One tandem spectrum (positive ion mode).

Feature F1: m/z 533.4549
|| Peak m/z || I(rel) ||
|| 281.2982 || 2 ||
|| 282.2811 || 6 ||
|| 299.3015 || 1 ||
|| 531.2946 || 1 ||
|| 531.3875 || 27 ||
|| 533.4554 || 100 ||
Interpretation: Tentative composition C32H62NaO4+. This scan alone may not settle the call. Retention 8.2 min.

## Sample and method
Acquired on: maXis
Method: LC-MS/MS, maXis Q-ToF, positive mode
Material: synthetic acyl ester mixture with fatty acid C12:0
Run type: standard
Study: Synthetic mixtures of acyl esters
Keywords: acyl esters, lipid
